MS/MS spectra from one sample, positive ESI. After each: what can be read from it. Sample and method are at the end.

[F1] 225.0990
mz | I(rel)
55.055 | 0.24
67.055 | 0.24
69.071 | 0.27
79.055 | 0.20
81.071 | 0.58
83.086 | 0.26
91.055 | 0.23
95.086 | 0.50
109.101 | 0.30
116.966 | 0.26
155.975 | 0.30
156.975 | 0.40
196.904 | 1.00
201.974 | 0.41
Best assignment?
Fragments with one fitting formula: 109.101 C8H13+, 95.086 C7H11+, 91.055 C7H7+, 83.086 C6H11+, 81.071 C6H9+, 79.055 C6H7+, 69.071 C5H9+, 67.055 C5H7+, 55.055 C4H7+. Commonly read as 91.055 (benzyl or tropylium), though other structures fit. Observed at 76 s.

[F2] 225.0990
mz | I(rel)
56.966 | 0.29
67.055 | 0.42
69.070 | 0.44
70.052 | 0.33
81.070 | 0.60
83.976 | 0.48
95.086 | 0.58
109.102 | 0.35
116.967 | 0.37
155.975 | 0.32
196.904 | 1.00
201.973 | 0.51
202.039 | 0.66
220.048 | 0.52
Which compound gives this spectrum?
Fragments with one fitting formula: 109.102 C8H13+, 95.086 C7H11+, 81.070 C6H9+, 69.070 C5H9+, 67.055 C5H7+. Observed at 69 s.

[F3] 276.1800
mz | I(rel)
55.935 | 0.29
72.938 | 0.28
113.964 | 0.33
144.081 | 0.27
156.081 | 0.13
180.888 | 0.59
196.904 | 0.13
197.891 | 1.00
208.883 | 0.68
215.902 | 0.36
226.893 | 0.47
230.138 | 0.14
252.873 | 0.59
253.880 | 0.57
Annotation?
Reads as inorganic or metal-containing ion. Observed at 72 s.

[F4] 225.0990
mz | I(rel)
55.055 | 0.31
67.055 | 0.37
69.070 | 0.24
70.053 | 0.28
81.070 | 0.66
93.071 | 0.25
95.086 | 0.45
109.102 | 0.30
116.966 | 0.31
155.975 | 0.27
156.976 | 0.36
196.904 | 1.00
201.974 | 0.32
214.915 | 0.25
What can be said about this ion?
Fragments with one fitting formula: 109.102 C8H13+, 95.086 C7H11+, 93.071 C7H9+, 81.070 C6H9+, 69.070 C5H9+, 67.055 C5H7+, 55.055 C4H7+. Observed at 75 s.

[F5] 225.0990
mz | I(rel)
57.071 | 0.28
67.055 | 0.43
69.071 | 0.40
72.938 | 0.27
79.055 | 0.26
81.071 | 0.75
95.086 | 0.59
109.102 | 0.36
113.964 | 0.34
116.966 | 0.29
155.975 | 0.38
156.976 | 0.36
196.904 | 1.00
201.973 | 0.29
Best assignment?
Fragments with one fitting formula: 109.102 C8H13+, 95.086 C7H11+, 81.071 C6H9+, 79.055 C6H7+, 69.071 C5H9+, 67.055 C5H7+, 57.071 C4H9+. Observed at 78 s.

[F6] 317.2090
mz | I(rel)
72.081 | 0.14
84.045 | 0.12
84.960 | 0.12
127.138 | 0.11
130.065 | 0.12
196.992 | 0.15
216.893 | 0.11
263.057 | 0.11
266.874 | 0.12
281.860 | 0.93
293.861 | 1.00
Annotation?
Fragments with one fitting formula: 84.045 C4H6NO+, 72.081 C4H10N+. Observed at 79 s.

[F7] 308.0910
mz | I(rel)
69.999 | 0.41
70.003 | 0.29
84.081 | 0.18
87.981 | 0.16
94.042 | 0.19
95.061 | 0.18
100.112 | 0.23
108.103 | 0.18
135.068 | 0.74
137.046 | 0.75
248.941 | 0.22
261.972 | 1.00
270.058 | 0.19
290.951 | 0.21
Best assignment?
Fragments with one fitting formula: 100.112 C6H14N+, 95.061 C5H7N2+, 84.081 C5H10N+. Commonly read as 84.081 (lysine or pipecolate immonium), though other structures fit. Observed at 74 s.

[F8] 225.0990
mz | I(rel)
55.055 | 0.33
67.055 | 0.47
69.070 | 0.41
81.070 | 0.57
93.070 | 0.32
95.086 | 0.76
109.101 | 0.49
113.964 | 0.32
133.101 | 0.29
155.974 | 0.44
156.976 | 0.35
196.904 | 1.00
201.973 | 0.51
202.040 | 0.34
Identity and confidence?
Fragments with one fitting formula: 109.101 C8H13+, 95.086 C7H11+, 93.070 C7H9+, 81.070 C6H9+, 69.070 C5H9+, 67.055 C5H7+, 55.055 C4H7+. Observed at 72 s.

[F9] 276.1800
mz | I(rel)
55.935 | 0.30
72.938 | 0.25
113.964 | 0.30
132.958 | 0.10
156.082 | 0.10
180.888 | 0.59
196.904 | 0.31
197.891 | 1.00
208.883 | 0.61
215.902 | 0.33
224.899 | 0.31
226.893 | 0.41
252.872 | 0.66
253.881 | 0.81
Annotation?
Reads as inorganic or metal-containing ion. Observed at 80 s.

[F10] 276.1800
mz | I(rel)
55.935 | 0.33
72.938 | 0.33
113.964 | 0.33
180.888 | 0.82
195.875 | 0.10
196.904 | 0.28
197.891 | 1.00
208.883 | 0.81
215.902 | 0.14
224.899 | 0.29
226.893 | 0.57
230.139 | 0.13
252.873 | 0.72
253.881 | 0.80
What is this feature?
Reads as inorganic or metal-containing ion. Observed at 81 s.

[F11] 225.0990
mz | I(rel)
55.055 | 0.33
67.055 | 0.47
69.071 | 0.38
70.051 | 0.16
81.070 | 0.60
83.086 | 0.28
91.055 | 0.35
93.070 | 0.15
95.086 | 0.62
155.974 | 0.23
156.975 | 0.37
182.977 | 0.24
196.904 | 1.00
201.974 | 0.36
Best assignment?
Fragments with one fitting formula: 95.086 C7H11+, 93.070 C7H9+, 91.055 C7H7+, 83.086 C6H11+, 81.070 C6H9+, 69.071 C5H9+, 67.055 C5H7+, 55.055 C4H7+. Commonly read as 91.055 (benzyl or tropylium), though other structures fit. Observed at 79 s.

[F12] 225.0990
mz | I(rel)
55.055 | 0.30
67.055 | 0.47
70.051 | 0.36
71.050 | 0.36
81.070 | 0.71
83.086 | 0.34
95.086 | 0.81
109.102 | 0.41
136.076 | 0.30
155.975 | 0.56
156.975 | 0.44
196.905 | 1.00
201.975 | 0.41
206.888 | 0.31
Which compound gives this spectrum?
Fragments with one fitting formula: 109.102 C8H13+, 95.086 C7H11+, 83.086 C6H11+, 81.070 C6H9+, 67.055 C5H7+, 55.055 C4H7+. Observed at 80 s.

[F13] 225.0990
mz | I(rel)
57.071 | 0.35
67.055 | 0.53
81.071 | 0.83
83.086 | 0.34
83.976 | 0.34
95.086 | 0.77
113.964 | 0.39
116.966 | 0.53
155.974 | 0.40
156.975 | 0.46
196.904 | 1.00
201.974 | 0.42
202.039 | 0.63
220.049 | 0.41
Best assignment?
Fragments with one fitting formula: 95.086 C7H11+, 83.086 C6H11+, 81.071 C6H9+, 67.055 C5H7+, 57.071 C4H9+. Observed at 70 s.

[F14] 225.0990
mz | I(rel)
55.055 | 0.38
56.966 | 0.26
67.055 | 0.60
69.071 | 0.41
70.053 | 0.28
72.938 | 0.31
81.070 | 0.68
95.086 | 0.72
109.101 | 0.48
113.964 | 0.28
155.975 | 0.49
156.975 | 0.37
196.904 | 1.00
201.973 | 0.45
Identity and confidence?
Fragments with one fitting formula: 109.101 C8H13+, 95.086 C7H11+, 81.070 C6H9+, 69.071 C5H9+, 67.055 C5H7+, 55.055 C4H7+. Observed at 73 s.

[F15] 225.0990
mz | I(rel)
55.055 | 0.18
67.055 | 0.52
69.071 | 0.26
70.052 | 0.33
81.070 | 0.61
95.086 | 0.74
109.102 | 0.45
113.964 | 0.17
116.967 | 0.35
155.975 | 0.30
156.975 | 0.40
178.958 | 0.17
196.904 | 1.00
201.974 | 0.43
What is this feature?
Fragments with one fitting formula: 109.102 C8H13+, 95.086 C7H11+, 81.070 C6H9+, 69.071 C5H9+, 67.055 C5H7+, 55.055 C4H7+. Observed at 74 s.

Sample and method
Source: Papio
Acquired on: Q Exactive
Preparation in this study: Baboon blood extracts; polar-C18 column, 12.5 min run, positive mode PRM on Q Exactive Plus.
Material: blood
Method: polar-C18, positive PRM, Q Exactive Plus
Project: Massive UTEP BB Pos PRM 04192019
Accession: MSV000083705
